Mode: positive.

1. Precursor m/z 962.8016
	55.059/0.5
	88.113/3.6 C5H14N+
	100.113/2.7 C6H14N+
	184.073/0.9
	503.118/0.7
	623.501/1.6
	627.558/0.6 C38H75O6+
	647.489/1.1 C37H68NaO7+
	651.528/0.6
	804.628/0.9
	821.737/0.7
	831.663/0.7
	847.706/1.0
	861.681/1.0 C50H94NaO9+ loss of C6H15N
	861.730/1.0
	875.720/5.5
	875.762/2.4
	902.614/1.8
	927.792/3.2
	944.670/0.5
	945.795/4.4
	959.472/0.5
	962.797/100.0 precursor
Best ion formula, uncertain: C56H109NNaO9+. This ion alone may not settle the call. tR 9.8 min.

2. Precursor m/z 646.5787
	262.251/4.4
	268.299/8.3 C18H38N+
	269.227/4.4 C20H29+
	361.275/100.0 C23H37O3+
	628.602/7.1
	629.543/26.6
Best ion formula, uncertain: C41H76NO4+. tR 8.5 min.

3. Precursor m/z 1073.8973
	184.074/11.7 C5H15NO4P+
	791.646/0.5 C47H88N2O5P+
	793.643/0.6
	793.677/1.8
	1073.897/100.0 precursor
Likely the lipid SM 60:6;O3 (C65H121N2O7P, [M+H]+). tR 9.8 min.

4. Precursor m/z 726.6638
	339.291/9.7 C21H39O3+
	340.292/13.0
	341.295/8.4
	425.400/7.4 C27H53O3+
	426.401/17.4
	427.404/11.6
	453.394/15.1 C28H53O4+
	467.411/13.0 C29H55O4+
	481.426/21.6 C30H57O4+
	495.438/6.5
	509.457/16.0 C32H61O4+
	523.473/4.9 C33H63O4+
	551.509/4.4
	667.487/6.0
	691.648/79.7
	709.658/5.2
	726.667/100.0 precursor
Best ion formula, uncertain: C44H88NO6+. A better scan would help confirm this. tR 9.6 min.

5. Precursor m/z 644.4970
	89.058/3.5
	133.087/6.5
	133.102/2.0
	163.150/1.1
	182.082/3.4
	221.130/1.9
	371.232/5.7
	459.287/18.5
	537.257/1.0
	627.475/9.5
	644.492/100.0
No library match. No formula scored well. Mass differences fit NH3 to 627.475. Small ions: 133.102 C10H13+, 133.087 C6H13O3+. tR 9.2 min.

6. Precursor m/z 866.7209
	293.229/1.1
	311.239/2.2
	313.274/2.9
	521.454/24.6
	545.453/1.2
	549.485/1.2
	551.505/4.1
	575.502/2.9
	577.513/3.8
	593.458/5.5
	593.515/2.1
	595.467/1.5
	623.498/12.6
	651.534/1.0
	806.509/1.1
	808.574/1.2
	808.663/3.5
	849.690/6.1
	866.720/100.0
The ion is C55H96NO6+. A better scan would help confirm this. tR 9.8 min.

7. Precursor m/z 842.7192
	135.118/0.6 C10H15+
	184.073/1.9 C9H12O4+•
	215.177/0.5
	233.187/0.7
	261.220/0.5
	313.257/0.6
	313.275/1.4 C19H37O3+
	337.273/0.9 C21H37O3+
	495.437/4.5
	521.452/2.5
	523.470/3.4 C33H63O4+
	543.441/3.0 C35H59O4+
	545.458/7.7 C35H61O4+
	547.470/5.3 C35H63O4+
	549.487/3.8 C35H65O4+
	569.458/10.3 C37H61O4+
	571.470/3.2
	573.489/3.4 C37H65O4+
	575.501/8.9
	577.518/0.9 C37H69O4+
	597.491/3.7 C39H65O4+
	599.511/3.0
	601.519/4.6 C39H69O4+
	625.519/3.9 C41H69O4+
	627.540/0.8 C41H71O4+
	628.546/1.1 C41H72O4+•
	659.526/1.2 C41H71O6+ loss of C12H25N
	757.554/0.8
	783.540/0.8
	784.579/0.6
	784.606/0.9
	807.692/1.7 C53H91O5+ loss of H2O + NH3
	825.694/11.2
	842.723/100.0 precursor
The ion is C53H96NO6+. Likely class: Glycerolipids. tR 9.8 min.

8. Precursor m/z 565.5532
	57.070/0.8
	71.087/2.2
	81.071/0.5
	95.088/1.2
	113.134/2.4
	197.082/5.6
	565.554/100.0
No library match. No formula scored well. Small ions: 113.134 C8H17+, 81.071 C6H9+, 57.070 C4H9+. tR 8.8 min.

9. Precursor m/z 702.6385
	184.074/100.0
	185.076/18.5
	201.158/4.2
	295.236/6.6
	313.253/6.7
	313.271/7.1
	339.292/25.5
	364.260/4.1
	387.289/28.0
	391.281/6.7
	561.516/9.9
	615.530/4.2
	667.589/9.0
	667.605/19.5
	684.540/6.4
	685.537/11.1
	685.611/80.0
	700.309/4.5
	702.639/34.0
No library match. Tentative formulas, best first: C45H84NO4+ (57% of fragment height). Top candidate: [M+NH4]+ of C45H80O4. Assuming C45H84NO4+: fragment formulas: 685.611 C45H81O4+, 667.605 C45H79O3+, 313.253 C22H33O+. Mass differences fit H2O + NH3 to 667.605. tR 9.0 min.

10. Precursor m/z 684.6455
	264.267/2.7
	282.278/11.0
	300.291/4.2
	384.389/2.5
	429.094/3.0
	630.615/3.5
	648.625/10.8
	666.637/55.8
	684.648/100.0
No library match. No formula scored well. Mass differences fit H2O to 666.637, 2 H2O to 648.625. tR 8.0 min.

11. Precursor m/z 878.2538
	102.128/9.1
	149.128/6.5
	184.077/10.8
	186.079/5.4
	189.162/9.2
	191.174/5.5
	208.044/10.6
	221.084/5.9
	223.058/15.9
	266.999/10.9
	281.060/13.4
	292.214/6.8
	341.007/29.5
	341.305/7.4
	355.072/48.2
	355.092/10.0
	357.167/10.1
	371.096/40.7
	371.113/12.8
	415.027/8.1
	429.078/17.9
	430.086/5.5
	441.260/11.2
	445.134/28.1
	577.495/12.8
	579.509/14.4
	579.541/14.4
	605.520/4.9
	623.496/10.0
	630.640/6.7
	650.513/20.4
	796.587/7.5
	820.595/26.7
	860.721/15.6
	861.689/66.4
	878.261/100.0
Likely siloxane background ion. A better scan would help confirm this. tR 9.8 min.

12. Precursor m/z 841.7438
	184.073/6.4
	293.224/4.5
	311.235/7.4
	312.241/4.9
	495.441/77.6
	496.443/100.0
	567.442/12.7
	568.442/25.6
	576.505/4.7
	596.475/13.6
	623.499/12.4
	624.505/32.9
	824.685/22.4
Likely siloxane background ion. A better scan would help confirm this. tR 9.7 min.

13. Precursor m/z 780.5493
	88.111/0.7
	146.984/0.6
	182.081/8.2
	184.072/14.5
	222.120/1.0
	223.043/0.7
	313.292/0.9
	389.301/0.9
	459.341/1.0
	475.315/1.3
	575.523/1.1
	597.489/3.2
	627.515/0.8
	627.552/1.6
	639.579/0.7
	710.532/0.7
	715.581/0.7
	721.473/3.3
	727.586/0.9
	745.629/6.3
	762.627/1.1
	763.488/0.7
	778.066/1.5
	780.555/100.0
Best ion formula, uncertain: C44H79NO8P+. tR 9.1 min.

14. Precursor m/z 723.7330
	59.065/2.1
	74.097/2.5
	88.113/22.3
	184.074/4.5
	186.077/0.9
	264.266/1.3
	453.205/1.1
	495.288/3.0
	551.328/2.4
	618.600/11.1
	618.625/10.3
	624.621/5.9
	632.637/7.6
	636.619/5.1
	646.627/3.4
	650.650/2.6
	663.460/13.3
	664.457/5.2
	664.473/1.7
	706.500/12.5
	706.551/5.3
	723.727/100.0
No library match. No formula scored well. Small ions: 88.113 C5H14N+, 74.097 C4H12N+. tR 8.7 min.

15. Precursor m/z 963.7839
	648.481/3.5
	707.540/2.7 C40H77NaO6P+
	780.723/14.1
	838.575/1.3
	904.701/4.2
	904.735/1.9
	963.784/100.0 precursor
C55H109N2NaO7P+; most likely C55H109N2O7P as [M+Na]+. No structure assigned. Likely class: Sphingolipids. tR 9.2 min.
Candidates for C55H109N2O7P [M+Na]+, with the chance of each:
- CCCCCCCCCCCCCC=CC(OC(=O)CCCCCCCCCCCCCCC)C(COP(=O)([O-])OCC[N+](C)(C)C)NC(=O)CCCCCCCCCCCCCCC (0.10)
- other (0.90)

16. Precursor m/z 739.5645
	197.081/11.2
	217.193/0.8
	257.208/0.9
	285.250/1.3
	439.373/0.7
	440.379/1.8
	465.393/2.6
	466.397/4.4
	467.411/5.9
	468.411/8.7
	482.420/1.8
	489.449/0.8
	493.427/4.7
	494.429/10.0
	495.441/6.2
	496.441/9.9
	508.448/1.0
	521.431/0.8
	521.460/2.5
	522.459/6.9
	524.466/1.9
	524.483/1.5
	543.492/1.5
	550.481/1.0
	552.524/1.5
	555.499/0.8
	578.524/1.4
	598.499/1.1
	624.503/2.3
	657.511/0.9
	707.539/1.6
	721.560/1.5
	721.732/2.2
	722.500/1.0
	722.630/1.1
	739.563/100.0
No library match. No formula scored well. Mass differences fit H2O to 721.560, CH4O to 707.539. tR 9.5 min.

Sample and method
Sample origin: Mus musculus
Study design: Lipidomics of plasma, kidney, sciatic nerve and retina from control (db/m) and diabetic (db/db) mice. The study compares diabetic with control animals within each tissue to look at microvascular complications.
Sample: material: kidney; enos background: +/+; health: diabetic; genotype: db/db
Project: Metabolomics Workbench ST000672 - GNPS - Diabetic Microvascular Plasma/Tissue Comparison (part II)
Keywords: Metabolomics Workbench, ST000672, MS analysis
